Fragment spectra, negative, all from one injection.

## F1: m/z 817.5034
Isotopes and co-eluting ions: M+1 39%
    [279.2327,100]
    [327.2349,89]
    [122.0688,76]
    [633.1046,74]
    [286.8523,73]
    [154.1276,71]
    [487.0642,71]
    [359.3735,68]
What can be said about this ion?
Ion formula probably C46H74O10P-. Some main peaks are unassigned, so the spectrum may be mixed. Retention 7.9 min.

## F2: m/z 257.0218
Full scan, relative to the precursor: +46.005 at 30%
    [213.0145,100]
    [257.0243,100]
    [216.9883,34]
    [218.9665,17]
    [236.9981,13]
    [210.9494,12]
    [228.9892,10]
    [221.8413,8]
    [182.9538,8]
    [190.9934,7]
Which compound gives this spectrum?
Probably not a sample metabolite as such: nickel adduct ion, NiC6H16N2O3Cl-. This scan alone may not settle the call. Retention 7.9 min.

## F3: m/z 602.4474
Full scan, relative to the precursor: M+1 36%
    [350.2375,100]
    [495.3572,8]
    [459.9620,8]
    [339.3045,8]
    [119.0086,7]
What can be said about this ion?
C33H64NO6S-; most likely C33H65NO6S as [M-H]-. No structure assigned. Likely class: Fatty Acyls. This scan alone may not settle the call. Retention 7.9 min.
Assigned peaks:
  m/z 350.2375 C17H36NO4S-

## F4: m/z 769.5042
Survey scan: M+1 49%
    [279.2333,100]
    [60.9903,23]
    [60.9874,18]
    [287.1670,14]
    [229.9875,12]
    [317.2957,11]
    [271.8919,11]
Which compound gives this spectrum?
Ion formula probably C42H74O10P-. Likely class: Glycerophospholipids. Retention 7.9 min.
Assigned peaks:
  m/z 279.2333 C18H31O2-
  m/z 287.1670 C18H23O3-

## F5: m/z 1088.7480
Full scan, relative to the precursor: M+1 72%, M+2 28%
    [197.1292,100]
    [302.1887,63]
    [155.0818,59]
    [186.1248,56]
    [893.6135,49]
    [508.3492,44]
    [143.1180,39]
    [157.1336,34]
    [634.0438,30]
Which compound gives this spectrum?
Ion formula probably C55H98N11O11-. This scan alone may not settle the call. Retention 8.0 min.
Chance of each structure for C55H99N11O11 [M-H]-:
  CCC1NC(=O)CN(C)C(=O)C(C(C)C)N(C)C(=O)C(CC(C)C)N(C)C(=O)C(CC(C)C)N(C)C(=O)C(C)NC(=O)C(C)NC(=O)C(CC(C)C)N(C)C(=O)C(C(C)C)NC(=O)C(CC(C)C)N(C)C(=O)CN(C)C1=O 0.10
  other 0.90
Assigned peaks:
  m/z 155.0818 C5H9N5O-•
  m/z 186.1248 C8H16N3O2-
  m/z 197.1292 C8H15N5O-•
  m/z 302.1887 C17H24N3O2-

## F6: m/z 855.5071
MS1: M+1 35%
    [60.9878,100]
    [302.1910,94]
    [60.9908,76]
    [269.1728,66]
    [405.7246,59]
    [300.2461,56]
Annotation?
Ion formula probably C45H76O13P-. This scan alone may not settle the call. Some main peaks are unassigned, so the spectrum may be mixed. Retention 8.0 min.

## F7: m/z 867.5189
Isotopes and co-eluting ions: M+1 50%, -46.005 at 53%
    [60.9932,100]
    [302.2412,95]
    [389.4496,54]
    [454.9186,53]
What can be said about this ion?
Composition C50H76O10P-; not identified further. This scan alone may not settle the call. Some main peaks are unassigned, so the spectrum may be mixed. Retention 8.0 min.

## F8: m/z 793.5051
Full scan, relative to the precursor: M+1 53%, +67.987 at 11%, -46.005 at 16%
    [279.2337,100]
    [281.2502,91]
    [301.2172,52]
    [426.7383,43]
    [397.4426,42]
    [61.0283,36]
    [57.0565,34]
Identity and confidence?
Ion formula probably C44H74O10P-. Likely class: Glycerophospholipids. Retention 8.0 min.
Assigned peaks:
  m/z 279.2337 C18H31O2-
  m/z 281.2502 C18H33O2-
  m/z 301.2172 C20H29O2-
  m/z 397.4426 C27H57O-

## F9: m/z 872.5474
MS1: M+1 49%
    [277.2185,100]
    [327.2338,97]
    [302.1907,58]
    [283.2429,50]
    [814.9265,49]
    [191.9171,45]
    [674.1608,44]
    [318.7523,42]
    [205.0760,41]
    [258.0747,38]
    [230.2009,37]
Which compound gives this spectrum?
A weak lead: PC 40:9, C48H78NO8P, [M+HCOO]-. Retention 8.0 min.
Assigned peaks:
  m/z 205.0760 C11H11NO3-•
  m/z 258.0747 C11H14O7-•
  m/z 277.2185 C18H29O2-
  m/z 302.1907 C15H29NO3P-
  m/z 327.2338 C22H31O2-

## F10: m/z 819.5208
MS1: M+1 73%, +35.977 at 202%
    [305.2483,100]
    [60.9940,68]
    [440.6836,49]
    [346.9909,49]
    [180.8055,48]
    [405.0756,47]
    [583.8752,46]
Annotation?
Ion formula probably C46H76O10P-. This scan alone may not settle the call. Retention 8.1 min.

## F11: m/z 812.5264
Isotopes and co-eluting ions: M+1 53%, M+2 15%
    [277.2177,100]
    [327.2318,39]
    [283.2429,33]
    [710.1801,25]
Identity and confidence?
C47H75NO8P-; most likely C47H76NO8P as [M-H]-. No structure assigned. Likely class: Glycerophospholipids. Retention 8.1 min.
Assigned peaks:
  m/z 277.2177 C18H29O2-
  m/z 327.2318 C15H36O5P-

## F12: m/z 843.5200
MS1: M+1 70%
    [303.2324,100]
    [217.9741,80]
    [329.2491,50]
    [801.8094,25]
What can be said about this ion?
Ion formula probably C48H76O10P-. Retention 8.1 min.

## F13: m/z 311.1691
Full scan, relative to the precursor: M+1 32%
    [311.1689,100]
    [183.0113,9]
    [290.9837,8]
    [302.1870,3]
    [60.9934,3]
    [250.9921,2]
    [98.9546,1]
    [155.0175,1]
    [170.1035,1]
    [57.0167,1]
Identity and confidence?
C17H27O3S-; most likely C17H28O3S as [M-H]-. No structure assigned. Retention 8.1 min.

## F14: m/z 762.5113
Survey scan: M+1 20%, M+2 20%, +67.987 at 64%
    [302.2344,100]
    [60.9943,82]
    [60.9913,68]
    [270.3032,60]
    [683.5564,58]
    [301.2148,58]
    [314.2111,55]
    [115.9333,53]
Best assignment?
Ion formula probably C43H73NO8P-. This scan alone may not settle the call. Retention 8.2 min.

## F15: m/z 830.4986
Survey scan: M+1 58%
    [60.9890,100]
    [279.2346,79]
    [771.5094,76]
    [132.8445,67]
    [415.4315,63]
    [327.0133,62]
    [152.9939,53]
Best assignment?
Composition C46H73NO10P-; not identified further. This scan alone may not settle the call. Retention 8.2 min.

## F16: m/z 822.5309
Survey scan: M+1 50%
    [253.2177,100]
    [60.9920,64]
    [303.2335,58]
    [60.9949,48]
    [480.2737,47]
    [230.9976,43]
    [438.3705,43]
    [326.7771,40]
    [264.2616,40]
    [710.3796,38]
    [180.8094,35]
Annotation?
Ion formula probably C45H77NO10P-. This scan alone may not settle the call. Retention 8.2 min.

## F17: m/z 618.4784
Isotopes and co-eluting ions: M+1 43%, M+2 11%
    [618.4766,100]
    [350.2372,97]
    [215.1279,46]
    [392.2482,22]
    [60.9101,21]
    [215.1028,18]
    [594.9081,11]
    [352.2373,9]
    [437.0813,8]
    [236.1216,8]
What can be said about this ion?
Tentatively Sulfobacin A, CC(C)CCCCCCCCCCCC(O)CC(=O)NC(CS(=O)(=O)O)C(O)CCCCCCCCCCCC(C)C or a related isomer (C34H69NO6S, [M-H]-). Likely class: Fatty Acyls. Retention 8.2 min.
Chance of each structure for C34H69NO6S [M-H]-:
  Sulfobacin A, CC(C)CCCCCCCCCCCC(O)CC(=O)NC(CS(=O)(=O)O)C(O)CCCCCCCCCCCC(C)C 0.54
  other 0.46
Assigned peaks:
  m/z 350.2372 C17H36NO4S-
  m/z 392.2482 C19H38NO5S-
  m/z 618.4766 C34H68NO6S- precursor

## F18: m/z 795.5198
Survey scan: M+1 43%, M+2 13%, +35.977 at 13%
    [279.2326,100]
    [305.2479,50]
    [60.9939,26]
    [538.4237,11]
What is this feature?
Composition C44H76O10P-; not identified further. Retention 8.2 min.

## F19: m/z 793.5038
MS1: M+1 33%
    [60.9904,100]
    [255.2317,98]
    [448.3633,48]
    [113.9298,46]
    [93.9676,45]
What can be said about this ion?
Ion formula probably C44H74O10P-. Some main peaks are unassigned, so the spectrum may be mixed. Retention 8.2 min.

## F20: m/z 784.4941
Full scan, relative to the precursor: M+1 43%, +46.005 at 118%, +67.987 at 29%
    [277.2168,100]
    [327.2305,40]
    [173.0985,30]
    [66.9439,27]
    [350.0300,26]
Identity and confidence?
Ion formula probably C45H71NO8P-. Retention 8.3 min.

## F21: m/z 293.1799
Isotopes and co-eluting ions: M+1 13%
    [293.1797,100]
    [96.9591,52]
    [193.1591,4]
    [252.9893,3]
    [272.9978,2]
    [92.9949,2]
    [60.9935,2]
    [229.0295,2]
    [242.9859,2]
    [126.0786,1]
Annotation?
C14H29O4S-; most likely C14H30O4S as [M-H]-. No structure assigned. Retention 8.3 min.

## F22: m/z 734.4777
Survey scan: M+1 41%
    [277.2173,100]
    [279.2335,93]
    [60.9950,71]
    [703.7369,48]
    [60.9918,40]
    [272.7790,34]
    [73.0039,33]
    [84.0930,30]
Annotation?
Probably PE 36:6, C41H70NO8P, as [M-H]-. Retention 8.3 min.

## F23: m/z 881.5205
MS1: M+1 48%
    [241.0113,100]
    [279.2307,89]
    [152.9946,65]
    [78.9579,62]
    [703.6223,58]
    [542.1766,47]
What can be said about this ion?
Composition C47H78O13P-; not identified further. This scan alone may not settle the call. Retention 8.3 min.

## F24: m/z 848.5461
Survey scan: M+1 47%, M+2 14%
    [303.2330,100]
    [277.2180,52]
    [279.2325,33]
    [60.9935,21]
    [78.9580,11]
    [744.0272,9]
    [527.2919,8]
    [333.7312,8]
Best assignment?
C47H79NO10P-; most likely C46H78NO8P as [M+HCOO]-. No structure assigned. Likely class: Glycerophospholipids. Retention 8.3 min.
Assigned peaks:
  m/z 60.9935 CHO3-
  m/z 277.2180 C18H29O2-
  m/z 303.2330 C20H31O2-

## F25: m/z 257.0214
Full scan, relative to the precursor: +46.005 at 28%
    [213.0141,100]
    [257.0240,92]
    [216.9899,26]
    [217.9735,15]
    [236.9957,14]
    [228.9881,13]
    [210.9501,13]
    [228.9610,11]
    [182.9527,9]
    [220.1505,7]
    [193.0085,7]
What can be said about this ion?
Probably not a sample metabolite as such: nickel adduct ion, NiC6H16N2O3Cl-. This scan alone may not settle the call. Retention 8.3 min.

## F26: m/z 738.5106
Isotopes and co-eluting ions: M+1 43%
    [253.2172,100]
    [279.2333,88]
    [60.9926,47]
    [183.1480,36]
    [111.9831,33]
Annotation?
A weak lead: PE 36:4, C41H74NO8P, [M-H]-. This scan alone may not settle the call. Retention 8.3 min.
Assigned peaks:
  m/z 60.9926 CHO3-
  m/z 253.2172 C16H29O2-
  m/z 279.2333 C18H31O2-

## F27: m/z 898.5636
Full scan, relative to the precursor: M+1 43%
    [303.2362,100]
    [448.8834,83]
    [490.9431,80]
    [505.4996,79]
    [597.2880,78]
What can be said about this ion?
Ion formula probably C51H81NO10P-. This scan alone may not settle the call. Retention 8.3 min.

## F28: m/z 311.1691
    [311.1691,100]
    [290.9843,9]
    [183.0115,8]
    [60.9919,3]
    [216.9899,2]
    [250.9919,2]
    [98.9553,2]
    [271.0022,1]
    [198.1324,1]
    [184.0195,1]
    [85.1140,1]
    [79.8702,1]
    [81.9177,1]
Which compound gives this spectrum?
C17H27O3S-; most likely C17H28O3S as [M-H]-. No structure assigned. Retention 8.4 min.

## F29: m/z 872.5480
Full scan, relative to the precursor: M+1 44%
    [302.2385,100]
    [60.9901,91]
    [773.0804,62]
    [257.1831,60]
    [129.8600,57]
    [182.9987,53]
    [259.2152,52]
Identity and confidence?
Ion formula probably C49H79NO10P-. This scan alone may not settle the call. Some main peaks are unassigned, so the spectrum may be mixed. Retention 8.4 min.

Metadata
Organism or sample type: Mus musculus
Mass spectrometer: Thermo Q Exactive HF-X Orbitrap
Run details: strain: C57BL/6J; method: reversed phase C18 lipidomics, positive/negative switching; extract: water/methanol/MTBE liquid-liquid partition; genotype: wild type; material: liver; experimental factor(s): p53 +/+
Project: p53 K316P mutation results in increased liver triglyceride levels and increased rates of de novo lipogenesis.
